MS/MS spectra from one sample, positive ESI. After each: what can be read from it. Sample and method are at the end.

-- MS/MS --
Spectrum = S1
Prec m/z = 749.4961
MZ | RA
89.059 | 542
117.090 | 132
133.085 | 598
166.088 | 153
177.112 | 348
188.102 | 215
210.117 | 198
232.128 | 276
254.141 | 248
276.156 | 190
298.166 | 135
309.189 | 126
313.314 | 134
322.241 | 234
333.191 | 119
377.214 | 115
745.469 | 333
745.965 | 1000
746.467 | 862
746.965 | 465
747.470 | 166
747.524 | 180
Small ions: 89.059 C4H9O2+. Often a marker: 89.059 (polyethylene glycol unit); isomers are possible. Formula: undetermined. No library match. Retention time: 440 s.

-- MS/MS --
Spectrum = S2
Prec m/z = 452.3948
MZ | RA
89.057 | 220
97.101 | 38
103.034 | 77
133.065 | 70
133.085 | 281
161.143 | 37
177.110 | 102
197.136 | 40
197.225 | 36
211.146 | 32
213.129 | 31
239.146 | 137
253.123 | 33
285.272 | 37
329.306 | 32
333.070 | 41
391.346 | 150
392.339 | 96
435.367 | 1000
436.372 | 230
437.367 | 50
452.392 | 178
Ion formula probably C24H54NO6+. A better scan would help confirm this. Retention time: 430 s.
Ranked candidates for C24H50O6 [M+NH4]+: CCCCCCCCCCCCCCOCCOCCOCCOCCOCCO (25%); something else (75%)
Fragment ions: 133.065: C9H9O+; 435.367: C24H51O6+ (loss of NH3); 452.392: C24H54NO6+ precursor

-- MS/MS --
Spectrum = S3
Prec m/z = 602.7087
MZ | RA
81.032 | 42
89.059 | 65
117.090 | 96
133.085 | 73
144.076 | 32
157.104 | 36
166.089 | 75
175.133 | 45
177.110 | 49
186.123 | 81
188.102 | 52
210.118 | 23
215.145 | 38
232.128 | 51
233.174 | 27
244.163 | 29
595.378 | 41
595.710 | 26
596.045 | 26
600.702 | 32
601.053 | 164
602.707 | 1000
Small ions: 144.076 C5H10N3O2+, 133.085 C6H13O3+, 89.059 C4H9O2+. Often a marker: 133.085 (polyethylene glycol unit), 89.059 (polyethylene glycol unit); isomers are possible. Formula: undetermined. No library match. Retention time: 434 s.

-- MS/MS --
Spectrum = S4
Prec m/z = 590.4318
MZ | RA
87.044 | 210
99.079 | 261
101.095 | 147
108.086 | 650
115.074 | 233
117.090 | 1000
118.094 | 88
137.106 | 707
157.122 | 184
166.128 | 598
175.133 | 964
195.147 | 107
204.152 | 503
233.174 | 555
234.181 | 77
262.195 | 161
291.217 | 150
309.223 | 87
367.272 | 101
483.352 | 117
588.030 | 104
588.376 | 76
Small ions: 157.122 C9H17O2+, 87.044 C4H7O2+. Formula: undetermined. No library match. Retention time: 438 s.

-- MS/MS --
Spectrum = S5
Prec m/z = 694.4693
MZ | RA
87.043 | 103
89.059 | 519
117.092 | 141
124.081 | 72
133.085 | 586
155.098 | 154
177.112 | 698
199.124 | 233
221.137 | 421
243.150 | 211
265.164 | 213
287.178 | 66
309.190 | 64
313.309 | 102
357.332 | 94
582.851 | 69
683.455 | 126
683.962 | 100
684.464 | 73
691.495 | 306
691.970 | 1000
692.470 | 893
Small ions: 133.085 C6H13O3+, 89.059 C4H9O2+. Often a marker: 133.085 (polyethylene glycol unit), 89.059 (polyethylene glycol unit); isomers are possible. Formula: undetermined. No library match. Retention time: 441 s.

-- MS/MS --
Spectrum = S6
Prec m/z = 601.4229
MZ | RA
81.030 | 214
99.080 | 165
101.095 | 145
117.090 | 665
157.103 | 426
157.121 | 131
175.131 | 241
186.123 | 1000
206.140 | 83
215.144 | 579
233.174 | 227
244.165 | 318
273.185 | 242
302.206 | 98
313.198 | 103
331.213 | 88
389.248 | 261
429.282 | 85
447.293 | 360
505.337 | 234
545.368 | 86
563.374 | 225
Small ions: 99.080 C6H11O+. Formula: undetermined. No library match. Retention time: 437 s.

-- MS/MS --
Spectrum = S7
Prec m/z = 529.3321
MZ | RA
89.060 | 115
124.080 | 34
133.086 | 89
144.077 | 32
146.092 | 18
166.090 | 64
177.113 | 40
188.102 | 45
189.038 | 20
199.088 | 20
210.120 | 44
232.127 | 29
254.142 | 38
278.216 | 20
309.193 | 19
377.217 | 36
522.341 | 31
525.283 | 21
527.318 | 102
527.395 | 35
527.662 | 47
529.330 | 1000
Small ions: 146.092 C5H12N3O2+, 133.086 C6H13O3+, 89.060 C4H9O2+. Often a marker: 133.086 (polyethylene glycol unit), 89.060 (polyethylene glycol unit); isomers are possible. Formula: undetermined. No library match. Retention time: 439 s.

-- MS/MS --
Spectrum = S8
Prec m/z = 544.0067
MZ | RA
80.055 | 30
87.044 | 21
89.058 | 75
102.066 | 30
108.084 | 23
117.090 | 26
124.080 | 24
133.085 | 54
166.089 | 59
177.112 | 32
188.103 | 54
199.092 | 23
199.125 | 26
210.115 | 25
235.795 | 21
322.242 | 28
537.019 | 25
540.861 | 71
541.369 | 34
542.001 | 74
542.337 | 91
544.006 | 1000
Small ions: 102.066 C3H8N3O+, 87.044 C4H7O2+. Formula: undetermined. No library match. Retention time: 438 s.

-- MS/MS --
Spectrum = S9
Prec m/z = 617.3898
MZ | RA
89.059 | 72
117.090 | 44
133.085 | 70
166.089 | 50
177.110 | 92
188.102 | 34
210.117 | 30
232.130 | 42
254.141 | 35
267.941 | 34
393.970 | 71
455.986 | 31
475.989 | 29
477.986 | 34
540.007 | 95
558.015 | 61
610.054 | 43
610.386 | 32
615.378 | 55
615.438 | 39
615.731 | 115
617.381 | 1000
Small ions: 133.085 C6H13O3+, 89.059 C4H9O2+. Often a marker: 133.085 (polyethylene glycol unit), 89.059 (polyethylene glycol unit); isomers are possible. Formula: undetermined. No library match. Retention time: 433 s.

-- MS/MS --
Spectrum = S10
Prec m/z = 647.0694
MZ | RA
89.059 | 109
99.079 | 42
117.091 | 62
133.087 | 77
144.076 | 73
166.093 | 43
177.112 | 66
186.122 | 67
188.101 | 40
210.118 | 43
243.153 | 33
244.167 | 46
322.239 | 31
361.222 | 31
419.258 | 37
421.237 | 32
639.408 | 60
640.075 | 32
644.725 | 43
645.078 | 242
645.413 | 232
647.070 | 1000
Small ions: 144.076 C5H10N3O2+, 89.059 C4H9O2+. Often a marker: 89.059 (polyethylene glycol unit); isomers are possible. Formula: undetermined. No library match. Retention time: 432 s.

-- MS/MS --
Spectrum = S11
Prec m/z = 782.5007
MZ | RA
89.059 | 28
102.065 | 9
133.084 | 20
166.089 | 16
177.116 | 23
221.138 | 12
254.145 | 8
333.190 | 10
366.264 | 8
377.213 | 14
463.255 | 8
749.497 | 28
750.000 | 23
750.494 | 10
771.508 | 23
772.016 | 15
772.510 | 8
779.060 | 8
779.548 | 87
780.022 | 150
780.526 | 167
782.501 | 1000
Small ions: 102.065 C3H8N3O+, 89.059 C4H9O2+. Often a marker: 89.059 (polyethylene glycol unit); isomers are possible. Formula: undetermined. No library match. Retention time: 440 s.

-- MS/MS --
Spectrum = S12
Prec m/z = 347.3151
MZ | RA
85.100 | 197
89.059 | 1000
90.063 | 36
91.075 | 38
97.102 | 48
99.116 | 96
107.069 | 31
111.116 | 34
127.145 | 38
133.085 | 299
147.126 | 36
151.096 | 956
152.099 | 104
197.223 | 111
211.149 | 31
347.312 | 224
Likely 2-[2-(2-tetradecoxyethoxy)ethoxy]ethanol, CCCCCCCCCCCCCCOCCOCCOCCO or a close isomer (C20H42O4, [M+H]+). Retention time: 431 s.
Ranked candidates for C20H42O4 [M+H]+: 2-[2-(2-tetradecoxyethoxy)ethoxy]ethanol, CCCCCCCCCCCCCCOCCOCCOCCO (71%); something else (29%)
Fragment ions: 85.100: C6H13+; 97.102: C7H13+; 99.116: C7H15+; 151.096: C6H15O4+; 347.312: C20H43O4+ precursor

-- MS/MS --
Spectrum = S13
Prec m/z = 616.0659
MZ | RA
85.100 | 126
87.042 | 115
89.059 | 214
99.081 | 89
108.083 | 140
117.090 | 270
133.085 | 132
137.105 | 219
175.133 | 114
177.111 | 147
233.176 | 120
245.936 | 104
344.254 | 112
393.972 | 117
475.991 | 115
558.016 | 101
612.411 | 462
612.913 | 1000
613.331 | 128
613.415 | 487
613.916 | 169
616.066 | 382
Small ions: 99.081 C6H11O+, 89.059 C4H9O2+, 85.100 C6H13+. Often a marker: 89.059 (polyethylene glycol unit); isomers are possible. Formula: undetermined. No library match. Retention time: 434 s.

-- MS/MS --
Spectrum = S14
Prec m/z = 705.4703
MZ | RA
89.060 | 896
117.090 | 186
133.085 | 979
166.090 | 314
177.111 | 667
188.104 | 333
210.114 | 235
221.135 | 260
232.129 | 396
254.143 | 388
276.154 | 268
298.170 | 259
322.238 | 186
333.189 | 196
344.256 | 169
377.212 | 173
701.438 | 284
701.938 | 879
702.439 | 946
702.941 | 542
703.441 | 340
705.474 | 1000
Small ions: 89.060 C4H9O2+. Often a marker: 89.060 (polyethylene glycol unit); isomers are possible. Formula: undetermined. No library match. Retention time: 441 s.

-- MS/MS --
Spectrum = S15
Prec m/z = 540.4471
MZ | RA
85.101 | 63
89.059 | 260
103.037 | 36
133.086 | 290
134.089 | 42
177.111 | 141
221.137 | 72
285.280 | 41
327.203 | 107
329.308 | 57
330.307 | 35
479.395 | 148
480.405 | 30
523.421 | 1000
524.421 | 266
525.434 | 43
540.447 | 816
Ion formula probably C28H62NO8+. A better scan would help confirm this. Retention time: 427 s.

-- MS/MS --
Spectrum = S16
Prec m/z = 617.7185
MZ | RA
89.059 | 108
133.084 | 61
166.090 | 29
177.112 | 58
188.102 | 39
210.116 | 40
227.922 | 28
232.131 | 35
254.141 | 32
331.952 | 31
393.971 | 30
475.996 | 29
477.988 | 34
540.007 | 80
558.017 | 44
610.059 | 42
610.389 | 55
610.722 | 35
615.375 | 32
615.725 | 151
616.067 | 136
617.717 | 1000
Reads as inorganic or metal-containing ion. A better scan would help confirm this. Retention time: 433 s.

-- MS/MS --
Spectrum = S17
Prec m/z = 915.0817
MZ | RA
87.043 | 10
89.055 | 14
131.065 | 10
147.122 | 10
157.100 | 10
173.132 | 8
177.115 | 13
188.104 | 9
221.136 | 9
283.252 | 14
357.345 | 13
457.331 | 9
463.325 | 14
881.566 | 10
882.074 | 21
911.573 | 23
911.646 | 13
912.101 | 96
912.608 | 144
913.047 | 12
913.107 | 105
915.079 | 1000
Small ions: 173.132 C13H17+, 157.100 C12H13+. Formula: undetermined. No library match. Retention time: 433 s.

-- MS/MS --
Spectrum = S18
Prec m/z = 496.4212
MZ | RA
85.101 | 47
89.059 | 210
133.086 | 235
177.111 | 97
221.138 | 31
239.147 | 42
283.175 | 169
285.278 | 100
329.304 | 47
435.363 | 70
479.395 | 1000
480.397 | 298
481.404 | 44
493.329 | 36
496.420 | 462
[M+NH4]+ of C26H54O7; a weak lead is 3,6,9,12,15,18-Hexaoxadotriacontan-1-ol, CCCCCCCCCCCCCCOCCOCCOCCOCCOCCOCCO or something close to it. Class: Organooxygen compounds. Retention time: 428 s.
Ranked candidates for C26H54O7 [M+NH4]+: 3,6,9,12,15,18-Hexaoxadotriacontan-1-ol, CCCCCCCCCCCCCCOCCOCCOCCOCCOCCOCCO (67%); something else (33%)
Fragment ions: 85.101: C6H13+; 239.147: C10H23O6+; 283.175: C12H27O7+; 479.395: C26H55O7+ (loss of NH3); 496.420: C26H58NO7+ precursor

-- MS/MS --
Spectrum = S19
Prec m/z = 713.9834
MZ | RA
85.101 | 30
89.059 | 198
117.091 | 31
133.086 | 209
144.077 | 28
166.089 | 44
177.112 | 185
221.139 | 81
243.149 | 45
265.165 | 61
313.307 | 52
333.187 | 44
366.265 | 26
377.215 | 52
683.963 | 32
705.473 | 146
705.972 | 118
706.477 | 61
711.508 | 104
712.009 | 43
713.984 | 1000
Small ions: 133.086 C6H13O3+, 117.091 C6H13O2+, 89.059 C4H9O2+, 85.101 C6H13+. Often a marker: 133.086 (polyethylene glycol unit), 89.059 (polyethylene glycol unit); isomers are possible. Formula: undetermined. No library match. Retention time: 441 s.

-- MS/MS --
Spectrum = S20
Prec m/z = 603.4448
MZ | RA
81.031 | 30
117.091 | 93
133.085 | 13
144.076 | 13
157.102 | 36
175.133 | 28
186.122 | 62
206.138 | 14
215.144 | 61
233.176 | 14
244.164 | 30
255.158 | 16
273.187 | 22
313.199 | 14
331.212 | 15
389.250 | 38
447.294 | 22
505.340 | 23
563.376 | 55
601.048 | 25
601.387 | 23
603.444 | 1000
Ion formula probably C31H64NaO9+. Retention time: 435 s.

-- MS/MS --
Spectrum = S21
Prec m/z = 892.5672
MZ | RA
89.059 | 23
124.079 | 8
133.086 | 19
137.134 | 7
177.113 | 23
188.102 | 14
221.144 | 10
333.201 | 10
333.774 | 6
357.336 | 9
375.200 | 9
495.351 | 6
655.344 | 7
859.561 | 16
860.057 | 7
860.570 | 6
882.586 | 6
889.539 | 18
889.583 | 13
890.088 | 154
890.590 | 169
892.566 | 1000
Small ions: 133.086 C6H13O3+, 89.059 C4H9O2+. Formula: undetermined. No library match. Retention time: 434 s.

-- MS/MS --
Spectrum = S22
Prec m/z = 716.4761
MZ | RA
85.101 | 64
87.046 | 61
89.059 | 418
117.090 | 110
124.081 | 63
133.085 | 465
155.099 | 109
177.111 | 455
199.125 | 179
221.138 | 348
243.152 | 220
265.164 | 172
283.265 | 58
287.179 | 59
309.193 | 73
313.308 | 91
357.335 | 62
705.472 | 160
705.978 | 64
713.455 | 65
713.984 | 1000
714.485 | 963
Small ions: 89.059 C4H9O2+, 85.101 C6H13+. Often a marker: 89.059 (polyethylene glycol unit); isomers are possible. Formula: undetermined. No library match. Retention time: 440 s.
